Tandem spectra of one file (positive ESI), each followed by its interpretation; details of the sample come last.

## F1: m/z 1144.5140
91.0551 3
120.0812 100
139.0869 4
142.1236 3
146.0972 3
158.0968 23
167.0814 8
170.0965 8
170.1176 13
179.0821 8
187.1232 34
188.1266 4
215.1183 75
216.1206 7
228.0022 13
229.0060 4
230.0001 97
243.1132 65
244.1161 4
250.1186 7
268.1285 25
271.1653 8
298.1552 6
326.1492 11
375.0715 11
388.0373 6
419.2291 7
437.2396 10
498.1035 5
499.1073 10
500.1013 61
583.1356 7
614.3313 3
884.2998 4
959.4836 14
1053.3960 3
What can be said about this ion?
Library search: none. Formula: undetermined. By mass alone: 170.0965 C12H12N+, 158.0968 C11H12N+, 120.0812 C8H10N+. Often a marker: 120.0812 (phenylalanine immonium); isomers are possible. Observed at 604 s.

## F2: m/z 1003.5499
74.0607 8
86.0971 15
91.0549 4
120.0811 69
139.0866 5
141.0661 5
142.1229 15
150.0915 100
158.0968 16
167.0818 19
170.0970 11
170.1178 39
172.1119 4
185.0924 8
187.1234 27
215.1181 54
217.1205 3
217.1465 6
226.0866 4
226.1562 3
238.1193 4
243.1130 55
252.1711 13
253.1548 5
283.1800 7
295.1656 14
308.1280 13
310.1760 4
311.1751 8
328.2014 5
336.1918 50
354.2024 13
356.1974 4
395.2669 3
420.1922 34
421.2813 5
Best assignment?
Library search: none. Formula: undetermined. By mass alone: 170.0970 C12H12N+, 167.0818 C8H11N2O2+, 158.0968 C11H12N+, 150.0915 C9H12NO+, 142.1229 C8H16NO+, 120.0811 C8H10N+, 86.0971 C5H12N+, 74.0607 C3H8NO+. Often a marker: 120.0811 (phenylalanine immonium); isomers are possible. Observed at 606 s.

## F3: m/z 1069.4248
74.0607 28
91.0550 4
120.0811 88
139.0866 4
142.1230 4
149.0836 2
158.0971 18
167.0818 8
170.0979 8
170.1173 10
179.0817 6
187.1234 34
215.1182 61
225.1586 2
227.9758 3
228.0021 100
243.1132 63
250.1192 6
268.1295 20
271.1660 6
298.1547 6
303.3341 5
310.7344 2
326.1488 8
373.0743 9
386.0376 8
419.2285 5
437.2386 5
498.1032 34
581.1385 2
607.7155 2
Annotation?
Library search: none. Formula: undetermined. By mass alone: 167.0818 C8H11N2O2+, 158.0971 C11H12N+, 120.0811 C8H10N+, 74.0607 C3H8NO+. Often a marker: 120.0811 (phenylalanine immonium); isomers are possible. Observed at 606 s.

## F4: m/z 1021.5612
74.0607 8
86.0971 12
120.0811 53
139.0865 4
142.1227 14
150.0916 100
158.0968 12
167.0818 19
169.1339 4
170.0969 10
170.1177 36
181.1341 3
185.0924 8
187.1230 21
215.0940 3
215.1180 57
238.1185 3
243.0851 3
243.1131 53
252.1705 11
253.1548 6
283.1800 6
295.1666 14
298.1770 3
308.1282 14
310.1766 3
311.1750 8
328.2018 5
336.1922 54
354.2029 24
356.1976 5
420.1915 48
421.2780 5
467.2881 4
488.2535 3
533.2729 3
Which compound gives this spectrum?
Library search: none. Formula: undetermined. By mass alone: 170.0969 C12H12N+, 167.0818 C8H11N2O2+, 158.0968 C11H12N+, 150.0916 C9H12NO+, 120.0811 C8H10N+, 86.0971 C5H12N+, 74.0607 C3H8NO+. Often a marker: 120.0811 (phenylalanine immonium); isomers are possible. Observed at 606 s.

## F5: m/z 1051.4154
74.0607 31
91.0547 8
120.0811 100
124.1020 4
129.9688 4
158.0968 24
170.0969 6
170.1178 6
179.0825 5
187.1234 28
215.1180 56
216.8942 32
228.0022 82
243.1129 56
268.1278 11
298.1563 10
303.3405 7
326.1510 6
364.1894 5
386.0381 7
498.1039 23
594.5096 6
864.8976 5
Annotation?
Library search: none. Formula: undetermined. By mass alone: 170.1178 C9H16NO2+, 170.0969 C12H12N+, 158.0968 C11H12N+, 120.0811 C8H10N+, 91.0547 C7H7+, 74.0607 C3H8NO+. Often a marker: 120.0811 (phenylalanine immonium); isomers are possible. Observed at 610 s.

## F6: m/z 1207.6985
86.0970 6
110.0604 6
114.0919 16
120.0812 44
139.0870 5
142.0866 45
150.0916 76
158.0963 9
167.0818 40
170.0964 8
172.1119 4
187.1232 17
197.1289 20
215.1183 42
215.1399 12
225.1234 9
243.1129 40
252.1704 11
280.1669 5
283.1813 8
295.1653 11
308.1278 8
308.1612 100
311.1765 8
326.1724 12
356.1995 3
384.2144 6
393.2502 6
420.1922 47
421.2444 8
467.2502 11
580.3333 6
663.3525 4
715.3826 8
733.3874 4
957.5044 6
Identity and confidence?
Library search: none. Formula: undetermined. By mass alone: 167.0818 C8H11N2O2+, 150.0916 C9H12NO+, 142.0866 C7H12NO2+, 139.0870 C7H11N2O+, 120.0812 C8H10N+, 114.0919 C6H12NO+, 110.0604 C6H8NO+, 86.0970 C5H12N+. Often a marker: 120.0812 (phenylalanine immonium); isomers are possible. Observed at 612 s.

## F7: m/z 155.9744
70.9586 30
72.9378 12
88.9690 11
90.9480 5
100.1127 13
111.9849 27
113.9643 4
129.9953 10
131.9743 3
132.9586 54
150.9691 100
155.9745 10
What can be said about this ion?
Reads as inorganic or metal-containing ion. Observed at 618 s.

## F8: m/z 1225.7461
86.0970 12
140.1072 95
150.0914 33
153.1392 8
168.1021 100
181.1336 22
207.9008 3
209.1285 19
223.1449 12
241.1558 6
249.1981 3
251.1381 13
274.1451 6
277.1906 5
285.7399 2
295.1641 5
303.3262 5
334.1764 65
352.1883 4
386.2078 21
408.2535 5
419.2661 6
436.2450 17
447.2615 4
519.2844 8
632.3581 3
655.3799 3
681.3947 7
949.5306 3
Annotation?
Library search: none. Formula: undetermined. By mass alone: 153.1392 C9H17N2+, 140.1072 C8H14NO+, 86.0970 C5H12N+. Observed at 634 s.

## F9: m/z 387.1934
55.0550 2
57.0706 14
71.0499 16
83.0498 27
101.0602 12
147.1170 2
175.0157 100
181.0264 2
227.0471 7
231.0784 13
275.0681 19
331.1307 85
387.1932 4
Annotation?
Tentative composition C21H27N2O5+. Observed at 651 s.
Peaks:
  57.0706 = C4H9+
  71.0499 = C4H7O+
  83.0498 = C5H7O+
  101.0602 = C5H9O2+
  275.0681 = C13H11N2O5+
  331.1307 = C17H19N2O5+ loss of C4H8
  387.1932 = precursor

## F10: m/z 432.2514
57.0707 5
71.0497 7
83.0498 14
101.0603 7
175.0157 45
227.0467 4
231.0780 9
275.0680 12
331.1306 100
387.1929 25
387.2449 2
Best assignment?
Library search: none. Formula: undetermined. By mass alone: 101.0603 C5H9O2+, 83.0498 C5H7O+, 71.0497 C4H7O+, 57.0707 C4H9+. Observed at 652 s.

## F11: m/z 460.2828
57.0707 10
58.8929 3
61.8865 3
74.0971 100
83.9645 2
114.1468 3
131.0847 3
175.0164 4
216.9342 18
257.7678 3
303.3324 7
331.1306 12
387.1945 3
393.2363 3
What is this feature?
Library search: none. Candidate ion formulas, none certain: C23H43NO6P+ (45% of fragment height). By mass alone: 74.0971 C4H12N+. Observed at 657 s.

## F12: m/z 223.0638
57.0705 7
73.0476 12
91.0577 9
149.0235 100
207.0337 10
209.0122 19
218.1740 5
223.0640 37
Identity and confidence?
Probably not a sample metabolite as such: calcium adduct ion, CaC10H15O3+. Observed at 718 s.

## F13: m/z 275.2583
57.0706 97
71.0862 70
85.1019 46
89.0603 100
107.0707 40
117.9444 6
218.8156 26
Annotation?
[M+H]+ of C16H34O3; probably 2-(2-dodecoxyethoxy)ethanol, CCCCCCCCCCCCOCCOCCO or a near isomer. Likely class: Organooxygen compounds. Observed at 735 s.
Peaks:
  57.0706 = C4H9+
  71.0862 = C5H11+
  85.1019 = C6H13+
  107.0707 = C4H11O3+
Chance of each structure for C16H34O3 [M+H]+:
  2-(2-dodecoxyethoxy)ethanol, CCCCCCCCCCCCOCCOCCO, p=76%
  not listed, p=24%

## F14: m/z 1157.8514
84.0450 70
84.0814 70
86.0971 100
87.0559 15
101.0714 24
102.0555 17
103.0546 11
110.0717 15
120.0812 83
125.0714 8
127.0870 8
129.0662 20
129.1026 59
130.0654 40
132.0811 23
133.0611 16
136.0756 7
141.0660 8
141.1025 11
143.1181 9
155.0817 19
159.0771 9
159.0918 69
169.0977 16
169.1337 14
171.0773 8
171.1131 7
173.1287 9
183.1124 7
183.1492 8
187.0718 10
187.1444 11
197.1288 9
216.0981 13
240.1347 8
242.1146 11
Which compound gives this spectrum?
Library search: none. Formula: undetermined. By mass alone: 171.0773 C7H11N2O3+, 169.0977 C8H13N2O2+, 159.0918 C10H11N2+, 159.0771 C6H11N2O3+, 155.0817 C7H11N2O2+, 143.1181 C7H15N2O+, 141.1025 C7H13N2O+, 141.0660 C6H9N2O2+, 132.0811 C9H10N+, 130.0654 C9H8N+, 129.1026 C6H13N2O+, 129.0662 C5H9N2O2+, 127.0870 C6H11N2O+, 125.0714 C6H9N2O+, 120.0812 C8H10N+, 110.0717 C5H8N3+, 103.0546 C8H7+, 102.0555 C4H8NO2+, 101.0714 C4H9N2O+, 87.0559 C3H7N2O+, 86.0971 C5H12N+, 84.0814 C5H10N+, 84.0450 C4H6NO+. Often a marker: 159.0918 (tryptophan immonium), 130.0654 (indole methylene), 120.0812 (phenylalanine immonium); isomers are possible. Observed at 778 s.

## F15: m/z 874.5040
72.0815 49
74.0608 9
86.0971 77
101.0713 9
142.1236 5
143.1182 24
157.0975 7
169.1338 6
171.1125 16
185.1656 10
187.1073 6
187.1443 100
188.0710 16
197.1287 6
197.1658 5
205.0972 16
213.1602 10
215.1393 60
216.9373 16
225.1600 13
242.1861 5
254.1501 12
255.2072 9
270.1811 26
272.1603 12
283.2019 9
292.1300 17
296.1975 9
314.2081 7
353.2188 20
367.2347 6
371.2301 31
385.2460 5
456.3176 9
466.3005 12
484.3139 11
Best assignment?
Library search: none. Formula: undetermined. By mass alone: 169.1338 C9H17N2O+, 157.0975 C7H13N2O2+, 143.1182 C7H15N2O+, 101.0713 C4H9N2O+, 86.0971 C5H12N+, 74.0608 C3H8NO+, 72.0815 C4H10N+. Often a marker: 86.0971 (leucine or isoleucine immonium); isomers are possible. Observed at 778 s.

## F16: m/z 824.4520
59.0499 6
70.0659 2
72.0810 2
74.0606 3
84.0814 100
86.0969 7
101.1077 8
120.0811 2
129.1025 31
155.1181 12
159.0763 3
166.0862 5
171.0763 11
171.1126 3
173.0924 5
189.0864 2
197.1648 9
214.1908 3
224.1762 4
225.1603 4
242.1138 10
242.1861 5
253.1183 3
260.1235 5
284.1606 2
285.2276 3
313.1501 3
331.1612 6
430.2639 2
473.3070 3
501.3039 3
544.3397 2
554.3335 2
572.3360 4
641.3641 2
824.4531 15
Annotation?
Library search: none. Formula: undetermined. By mass alone: 155.1181 C8H15N2O+, 129.1025 C6H13N2O+, 101.1077 C5H13N2+, 86.0969 C5H12N+, 84.0814 C5H10N+, 59.0499 C3H7O+. Often a marker: 84.0814 (lysine or pipecolate immonium); isomers are possible. Observed at 779 s.

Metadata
Acquired on: Q Exactive HF
Dose: 100 ug/mL
Run type: standard
Material: rivulariapeptolide 1155
Data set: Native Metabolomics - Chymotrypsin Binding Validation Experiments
